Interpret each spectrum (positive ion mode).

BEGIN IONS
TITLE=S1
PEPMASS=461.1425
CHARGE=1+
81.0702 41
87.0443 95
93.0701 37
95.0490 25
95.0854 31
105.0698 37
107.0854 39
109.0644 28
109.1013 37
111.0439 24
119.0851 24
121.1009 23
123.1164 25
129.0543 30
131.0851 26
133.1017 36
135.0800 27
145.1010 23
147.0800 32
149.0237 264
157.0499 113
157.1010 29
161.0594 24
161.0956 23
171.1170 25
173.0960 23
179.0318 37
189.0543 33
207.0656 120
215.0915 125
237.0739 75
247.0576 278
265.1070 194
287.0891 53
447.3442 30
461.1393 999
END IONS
Fragments with one fitting formula: 171.1170 C13H15+, 157.1010 C12H13+, 157.0499 C7H9O4+, 145.1010 C11H13+, 135.0800 C9H11O+, 133.1017 C10H13+, 131.0851 C10H11+, 129.0543 C6H9O3+, 121.1009 C9H13+, 119.0851 C9H11+, 111.0439 C6H7O2+, 109.1013 C8H13+, 109.0644 C7H9O+, 107.0854 C8H11+, 105.0698 C8H9+, 95.0854 C7H11+, 95.0490 C6H7O+, 93.0701 C7H9+, 87.0443 C4H7O2+, 81.0702 C6H9+. Tentative formulas, best first: C21H26NaO10+, score 0.40; C27H25O5S+, score 0.30; C21H24F3O8+, score 0.28. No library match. Eluted at 458 s.

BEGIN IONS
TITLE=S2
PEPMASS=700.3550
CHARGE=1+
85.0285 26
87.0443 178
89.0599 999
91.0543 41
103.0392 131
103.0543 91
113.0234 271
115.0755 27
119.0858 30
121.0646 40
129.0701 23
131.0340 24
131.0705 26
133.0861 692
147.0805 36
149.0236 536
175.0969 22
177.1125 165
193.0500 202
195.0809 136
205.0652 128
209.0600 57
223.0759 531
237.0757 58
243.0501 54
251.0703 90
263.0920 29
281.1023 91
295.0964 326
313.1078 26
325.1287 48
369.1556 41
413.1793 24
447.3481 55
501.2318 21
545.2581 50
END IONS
Tentative formulas, best first: C34H54NO14+, score 0.70. The first would be C34H50O14 as [M+NH4]+. Assuming C34H54NO14+: fragments: 545.2581 C26H41O12+, 447.3481 C28H47O4+, 369.1556 C18H25O8+, 325.1287 C16H21O7+, 295.0964 C18H15O4+, 281.1023 C14H17O6+, 251.0703 C16H11O3+, 243.0501 C10H11O7+, 237.0757 C12H13O5+, 223.0759 C15H11O2+, 209.0600 C14H9O2+, 205.0652 C15H9O+, 195.0809 C14H11O+, 193.0500 C10H9O4+, 177.1125 C8H17O4+, 149.0236 C8H5O3+, 133.0861 C6H13O3+, 113.0234 C5H5O3+, 103.0543 C8H7+, 103.0392 C4H7O3+, 91.0543 C7H7+, 89.0599 C4H9O2+, 87.0443 C4H7O2+. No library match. Eluted at 465 s.

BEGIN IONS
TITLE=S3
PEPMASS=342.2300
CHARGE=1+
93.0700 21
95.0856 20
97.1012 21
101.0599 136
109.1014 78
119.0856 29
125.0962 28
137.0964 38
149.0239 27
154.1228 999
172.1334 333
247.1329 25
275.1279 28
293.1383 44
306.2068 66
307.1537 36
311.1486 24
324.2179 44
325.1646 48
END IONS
Fragments with one fitting formula: 154.1228 C9H16NO+, 109.1014 C8H13+, 101.0599 C5H9O2+. Formula: undetermined. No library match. Eluted at 433 s.

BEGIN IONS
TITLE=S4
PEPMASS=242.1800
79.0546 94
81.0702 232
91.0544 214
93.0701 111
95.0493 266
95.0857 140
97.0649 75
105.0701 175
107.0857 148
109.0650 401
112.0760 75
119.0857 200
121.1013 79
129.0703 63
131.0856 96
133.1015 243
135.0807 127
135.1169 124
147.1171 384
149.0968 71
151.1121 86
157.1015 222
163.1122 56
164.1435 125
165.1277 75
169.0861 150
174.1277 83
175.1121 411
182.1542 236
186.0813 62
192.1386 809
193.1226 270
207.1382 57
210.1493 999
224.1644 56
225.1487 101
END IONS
Formula: undetermined. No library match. Eluted at 447 s.

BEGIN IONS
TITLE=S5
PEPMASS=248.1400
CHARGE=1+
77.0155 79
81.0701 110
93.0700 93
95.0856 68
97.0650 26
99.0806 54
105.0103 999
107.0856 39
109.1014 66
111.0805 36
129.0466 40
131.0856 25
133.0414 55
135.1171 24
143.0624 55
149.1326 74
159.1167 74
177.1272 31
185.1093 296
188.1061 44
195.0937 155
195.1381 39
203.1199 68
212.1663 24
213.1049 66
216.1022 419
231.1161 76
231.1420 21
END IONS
Fragments with one fitting formula: 159.1167 C12H15+, 149.1326 C11H17+, 109.1014 C8H13+, 99.0806 C6H11O+, 95.0856 C7H11+, 93.0700 C7H9+, 81.0701 C6H9+. Formula: undetermined. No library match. Eluted at 436 s.

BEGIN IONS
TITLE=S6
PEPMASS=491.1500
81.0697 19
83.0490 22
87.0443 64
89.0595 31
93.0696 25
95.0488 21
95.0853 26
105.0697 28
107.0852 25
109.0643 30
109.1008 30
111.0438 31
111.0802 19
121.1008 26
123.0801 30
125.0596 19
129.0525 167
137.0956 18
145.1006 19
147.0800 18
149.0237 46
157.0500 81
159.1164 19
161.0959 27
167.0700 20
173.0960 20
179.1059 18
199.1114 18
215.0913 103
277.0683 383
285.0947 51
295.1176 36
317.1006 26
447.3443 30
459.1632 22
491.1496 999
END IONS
Fragments with one fitting formula: 157.0500 C7H9O4+, 125.0596 C7H9O2+, 123.0801 C8H11O+, 121.1008 C9H13+, 111.0438 C6H7O2+, 109.1008 C8H13+, 107.0852 C8H11+, 105.0697 C8H9+, 95.0853 C7H11+, 95.0488 C6H7O+, 93.0696 C7H9+, 89.0595 C4H9O2+, 87.0443 C4H7O2+, 83.0490 C5H7O+. Formula: undetermined. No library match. Eluted at 435 s.

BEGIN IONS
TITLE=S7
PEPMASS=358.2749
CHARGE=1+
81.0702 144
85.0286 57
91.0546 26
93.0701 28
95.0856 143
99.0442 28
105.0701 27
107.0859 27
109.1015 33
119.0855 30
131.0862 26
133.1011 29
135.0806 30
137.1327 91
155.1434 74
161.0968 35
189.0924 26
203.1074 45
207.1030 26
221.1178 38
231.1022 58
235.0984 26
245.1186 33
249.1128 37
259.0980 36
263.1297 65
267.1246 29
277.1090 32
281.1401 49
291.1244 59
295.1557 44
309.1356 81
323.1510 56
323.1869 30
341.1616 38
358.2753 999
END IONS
Tentative composition C23H36NO2+. Eluted at 446 s.
Peaks:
  81.0702 C6H9+
  85.0286 C4H5O2+
  91.0546 C7H7+
  93.0701 C7H9+
  95.0856 C7H11+
  99.0442 C5H7O2+
  105.0701 C8H9+
  107.0859 C8H11+
  109.1015 C8H13+
  119.0855 C9H11+
  131.0862 C10H11+
  133.1011 C10H13+
  135.0806 C9H11O+
  137.1327 C10H17+
  155.1434 C10H19O+
  161.0968 C11H13O+
  203.1074 C13H15O2+
  358.2753 C23H36NO2+ (precursor)

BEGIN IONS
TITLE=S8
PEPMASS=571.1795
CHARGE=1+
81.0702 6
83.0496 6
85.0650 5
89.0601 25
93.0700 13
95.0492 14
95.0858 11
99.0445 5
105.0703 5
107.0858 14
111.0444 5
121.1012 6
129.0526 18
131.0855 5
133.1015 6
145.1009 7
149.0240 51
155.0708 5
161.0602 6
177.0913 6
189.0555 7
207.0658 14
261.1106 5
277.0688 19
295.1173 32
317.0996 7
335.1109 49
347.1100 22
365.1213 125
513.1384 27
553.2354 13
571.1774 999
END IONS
Tentative composition C27H32NaO12+. Eluted at 453 s.
Peaks:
  81.0702 C6H9+
  83.0496 C5H7O+
  85.0650 C5H9O+
  89.0601 C4H9O2+
  93.0700 C7H9+
  95.0492 C6H7O+
  95.0858 C7H11+
  99.0445 C5H7O2+
  105.0703 C8H9+
  107.0858 C8H11+
  111.0444 C6H7O2+
  121.1012 C9H13+
  129.0526 C4H10NaO3+
  131.0855 C10H11+
  133.1015 C10H13+
  145.1009 C11H13+
  149.0240 C8H5O3+
  155.0708 C8H11O3+
  161.0602 C10H9O2+
  177.0913 C11H13O2+
  189.0555 C11H9O3+
  207.0658 C11H11O4+
  261.1106 C13H18NaO4+
  277.0688 C12H14NaO6+
  295.1173 C15H19O6+
  317.0996 C15H18NaO6+
  335.1109 C15H20NaO7+
  347.1100 C16H20NaO7+
  365.1213 C16H22NaO8+
  571.1774 C27H32NaO12+ (precursor)

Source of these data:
Source given for the study: environmental samples
Acquired on: Q Exactive
Study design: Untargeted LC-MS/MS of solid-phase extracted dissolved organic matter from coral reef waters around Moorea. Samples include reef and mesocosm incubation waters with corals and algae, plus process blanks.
Setting: coral reef, Moorea
Material: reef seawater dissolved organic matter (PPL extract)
Extract: solid-phase extraction (PPL)
Dataset: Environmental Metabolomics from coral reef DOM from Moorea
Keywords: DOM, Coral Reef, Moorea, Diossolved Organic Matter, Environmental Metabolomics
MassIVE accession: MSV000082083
